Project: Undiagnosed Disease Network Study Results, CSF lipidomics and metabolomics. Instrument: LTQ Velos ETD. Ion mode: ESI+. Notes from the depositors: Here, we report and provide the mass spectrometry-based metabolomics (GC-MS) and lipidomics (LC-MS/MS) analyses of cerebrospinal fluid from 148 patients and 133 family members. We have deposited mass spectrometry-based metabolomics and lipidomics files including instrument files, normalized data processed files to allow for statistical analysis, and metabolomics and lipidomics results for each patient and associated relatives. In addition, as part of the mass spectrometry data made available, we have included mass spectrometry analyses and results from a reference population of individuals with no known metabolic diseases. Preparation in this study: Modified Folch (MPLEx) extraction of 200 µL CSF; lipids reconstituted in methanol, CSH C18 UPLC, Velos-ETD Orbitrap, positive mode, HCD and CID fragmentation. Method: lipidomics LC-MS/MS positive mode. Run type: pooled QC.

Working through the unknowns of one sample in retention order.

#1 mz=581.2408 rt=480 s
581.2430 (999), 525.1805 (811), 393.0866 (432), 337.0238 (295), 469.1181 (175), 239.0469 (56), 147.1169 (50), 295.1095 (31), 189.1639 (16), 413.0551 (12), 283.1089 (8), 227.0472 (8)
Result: Candidate ion formulas, none certain: C29H43O8P2+ (score 0.28, explains 100%). Precursor loses C4H8 to 525.1805. By mass alone: 147.1169 C11H15+.

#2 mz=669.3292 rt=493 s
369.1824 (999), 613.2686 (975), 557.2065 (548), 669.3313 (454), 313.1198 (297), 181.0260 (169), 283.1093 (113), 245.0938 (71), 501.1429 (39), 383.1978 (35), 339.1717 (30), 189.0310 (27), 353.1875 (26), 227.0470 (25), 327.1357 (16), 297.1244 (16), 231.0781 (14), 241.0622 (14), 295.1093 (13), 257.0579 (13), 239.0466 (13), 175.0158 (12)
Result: Candidate ion formulas, none certain: C41H46N2NaO5+ (score 0.19, explains 100%). Precursor loses C4H8 to 613.2686.

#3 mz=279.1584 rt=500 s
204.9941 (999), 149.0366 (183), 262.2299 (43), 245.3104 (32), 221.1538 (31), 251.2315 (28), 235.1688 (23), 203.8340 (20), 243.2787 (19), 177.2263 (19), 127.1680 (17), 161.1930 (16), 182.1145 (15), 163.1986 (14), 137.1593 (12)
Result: Composition C16H23O4+; not identified further. A better scan would help confirm this. Some main peaks are unassigned, so the spectrum may be mixed.

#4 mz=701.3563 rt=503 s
401.2089 (999, C20H34O6P+), 245.0939 (404, C11H18O4P+), 241.0628 (228, C11H14O4P+), 189.0313 (157, C7H10O4P+), 402.2124 (85), 301.1565 (34), 345.1465 (23), 371.1985 (22), 246.0970 (18), 297.1255 (17), 315.1361 (16), 101.0596 (15), 701.3596 (14, precursor), 313.1569 (11)
Result: Tentative composition C35H59O10P2+. (p = 0.75)

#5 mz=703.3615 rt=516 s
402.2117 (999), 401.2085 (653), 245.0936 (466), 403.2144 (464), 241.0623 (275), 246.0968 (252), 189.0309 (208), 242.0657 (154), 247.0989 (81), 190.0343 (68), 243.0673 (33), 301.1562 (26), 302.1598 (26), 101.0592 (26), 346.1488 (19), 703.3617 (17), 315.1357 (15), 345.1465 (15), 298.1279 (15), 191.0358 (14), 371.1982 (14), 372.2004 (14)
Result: Tentative composition C35H59O10P2+. The selected precursor is its M+2 isotope peak.

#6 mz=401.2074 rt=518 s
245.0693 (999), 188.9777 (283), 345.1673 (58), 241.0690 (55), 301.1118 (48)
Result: Tentative composition C22H34KO4+. This ion alone may not settle the call. Some main peaks are unassigned, so the spectrum may be mixed.

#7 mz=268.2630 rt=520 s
268.2636 (999, precursor), 233.2265 (342, C17H29+ (H2O + NH3 lost)), 251.2371 (288, C17H31O+ (NH3 lost)), 97.1009 (119, C7H13+ (C10H21NO lost)), 135.1170 (99, C10H15+ (C7H19NO lost)), 114.0913 (94, C6H12NO+ (C11H22 lost)), 149.1325 (92), 128.1071 (81, C7H14NO+ (C10H20 lost)), 163.1481 (69), 111.1168 (69, C8H15+ (C9H19NO lost)), 95.0853 (64, C7H11+ (C10H23NO lost)), 142.1227 (58, C8H16NO+ (C9H18 lost)), 121.1011 (58, C9H13+ (C8H21NO lost)), 109.1011 (56, C8H13+ (C9H21NO lost)), 100.0755 (54, C5H10NO+ (C12H24 lost)), 123.1169 (47, C9H15+ (C8H19NO lost)), 177.1638 (46), 125.0962 (42, C8H13O+ (C9H21N lost)), 139.1119 (42, C9H15O+ (C8H19N lost)), 156.1383 (41, C9H18NO+ (C8H16 lost)), 111.0803 (40, C7H11O+ (C10H23N lost)), 137.1326 (39, C10H17+ (C7H17NO lost))
Result: A weak lead: FA 17:1 amide, C17H33NO, [M+H]+. (p = 0.56)

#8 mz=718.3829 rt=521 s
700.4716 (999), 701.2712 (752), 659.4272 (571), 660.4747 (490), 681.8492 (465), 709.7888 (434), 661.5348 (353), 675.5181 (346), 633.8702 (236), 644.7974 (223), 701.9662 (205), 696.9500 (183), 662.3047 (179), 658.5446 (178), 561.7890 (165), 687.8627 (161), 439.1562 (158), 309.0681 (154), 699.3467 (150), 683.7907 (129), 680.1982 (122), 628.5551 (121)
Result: Tentative composition C35H62NO10P2+. This ion alone may not settle the call. Some main peaks are unassigned, so the spectrum may be mixed.
